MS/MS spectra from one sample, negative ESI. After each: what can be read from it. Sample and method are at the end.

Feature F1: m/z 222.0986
94.0297=7.9 <C5H4NO- (C3H12O5 lost)>
96.9600=10.8
102.0559=22.3 <C4H8NO2- (C4H8O4 lost)>
128.0352=22.8 <C5H6NO3- (C3H10O3 lost)>
146.0457=100.0 <C5H8NO4- (C3H8O2 lost)>
Interpretation: Best ion formula, uncertain: C8H16NO6-. Confidence 0.74. The spectrum may be mixed. Eluted at 0.8 min. CE 30.

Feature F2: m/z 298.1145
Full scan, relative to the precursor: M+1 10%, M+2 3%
72.0091=10.2 <C2H2NO2->
74.0247=9.4 <C2H4NO2->
118.0509=100.0 <C4H8NO3- (C6H12O6 lost)>
124.0072=5.8
Interpretation: C10H20NO9-; most likely C9H19NO7 as [M+HCOO]-. No structure assigned. Confidence 0.75. Eluted at 0.8 min. CE 30.
Structure candidates for C9H19NO7 [M+HCOO]-, most likely first: CC(O)C(N)C(=O)OCC(O)C(O)C(O)CO (in silico) 0.16; none of these 0.84

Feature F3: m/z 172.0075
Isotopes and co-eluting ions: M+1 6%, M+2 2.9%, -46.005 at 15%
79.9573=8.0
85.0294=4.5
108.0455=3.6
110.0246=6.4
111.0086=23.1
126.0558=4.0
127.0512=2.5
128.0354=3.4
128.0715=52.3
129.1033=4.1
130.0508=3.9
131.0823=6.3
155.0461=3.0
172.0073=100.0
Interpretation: Best ion formula, uncertain: C6H6NO3S-. Eluted at 0.8 min. CE 30.

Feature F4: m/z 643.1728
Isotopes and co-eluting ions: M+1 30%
73.0294=14.9 <C3H5O2->
85.0294=34.4 <C4H5O2->
87.0086=77.1 <C3H3O3->
97.0294=18.3 <C5H5O2->
103.0400=11.1 <C4H7O3->
113.0243=47.2 <C5H5O3->
115.0036=10.3 <C4H3O4->
157.0139=9.0 <C6H5O5->
175.0246=58.8 <C6H7O6->
217.0352=30.3 <C8H9O7->
303.0720=15.7 <C12H15O9->
321.0832=8.5 <C12H17O10->
539.1246=9.0 <C20H27O17- (C4H8O3 lost)>
643.1721=100.0 <precursor>
Interpretation: Tentatively CC1OC(O)C(OC2OC(C(=O)O)C(OC3OC(C)C(O)C(O)C3OC3OC(C(=O)O)=CC(O)C3O)C(O)C2O)C(O)C1O or a related isomer (C24H36O20, [M-H]-). Confidence 0.52. Eluted at 0.9 min. CE 30.
Structure candidates for C24H36O20 [M-H]-, most likely first: CC1OC(O)C(OC2OC(C(=O)O)C(OC3OC(C)C(O)C(O)C3OC3OC(C(=O)O)=CC(O)C3O)C(O)C2O)C(O)C1O 0.34; none of these 0.66

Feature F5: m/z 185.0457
69.0346=64.5 <C4H5O- (C4H4O4 lost)>
85.0295=21.6 <C4H5O2- (C4H4O3 lost)>
99.0451=21.1 <C5H7O2- (C3H2O3 lost)>
111.0087=30.5 <C5H3O3- (C3H6O2 lost)>
113.0244=15.7 <C5H5O3- (C3H4O2 lost)>
117.0193=40.2 <C4H5O4- (C4H4O lost)>
125.0244=31.5 <C6H5O3- (C2H4O2 lost)>
131.0200=18.7
141.0670=16.2
142.0511=24.3
156.9993=100.0
159.0150=32.2
167.0350=19.3 <C8H7O4- (H2O lost)>
185.0446=44.9 <precursor>
Interpretation: Best ion formula, uncertain: C8H9O5-. Confidence 0.88. The spectrum may be mixed. Eluted at 0.9 min. CE 30.

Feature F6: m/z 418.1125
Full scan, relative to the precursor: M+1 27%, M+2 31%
59.0138=11.3 <C2H3O2->
83.0139=31.3 <C4H3O2->
96.9601=16.6
101.0243=7.2 <C4H5O3->
117.0192=9.5 <C4H5O4->
140.0352=9.9 <C6H6NO3->
142.0510=77.5 <C6H8NO3->
155.0105=7.5
174.0407=10.5 <C6H8NO5->
179.0563=8.4 <C6H11O6->
202.0718=40.1 <C8H12NO5->
256.0938=9.6
328.1157=9.3 <C12H23ClNO7- (C2H2O4 lost)>
418.1113=100.0 <precursor>
Interpretation: Tentatively Glycan Lacto-N-biose, CC(=O)NC1C(O)OC(CO)C(O)C1OC1OC(CO)C(O)C(O)C1O or a related isomer (C14H25NO11, [M+Cl]-). Another ion of the same compound would help confirm this. Confidence 0.62. Eluted at 0.9 min. CE 30.

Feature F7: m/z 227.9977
68.0066=8.6
68.0108=12.9
73.0407=5.5
79.9572=15.6
113.0356=37.2
114.0559=87.3
128.0354=13.7 <C5H6NO3- (C3O2S lost)>
148.0403=95.4 <C8H6NO2- (SO3 lost)>
150.0197=10.5 <C7H4NO3- (CH2O2S lost)>
154.0144=20.4 <C6H4NO4- (C2H2OS lost)>
166.0512=6.4
184.0075=6.3 <C7H6NO3S- (CO2 lost)>
185.0934=11.5
227.9970=100.0 <precursor>
Interpretation: Best ion formula, uncertain: C8H6NO5S-. The call may need more than this one scan. Confidence 0.54. The spectrum may be mixed. Eluted at 0.9 min. CE 30.

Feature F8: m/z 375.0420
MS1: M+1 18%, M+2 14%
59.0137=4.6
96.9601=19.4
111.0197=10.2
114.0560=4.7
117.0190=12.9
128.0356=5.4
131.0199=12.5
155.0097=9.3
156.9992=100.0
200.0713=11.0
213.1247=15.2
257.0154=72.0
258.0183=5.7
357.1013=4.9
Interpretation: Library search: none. Formula: undetermined. Eluted at 1.0 min. CE 30.

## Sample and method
Mass spectrometer: Thermo Scientific Q Exactive Plus
Repository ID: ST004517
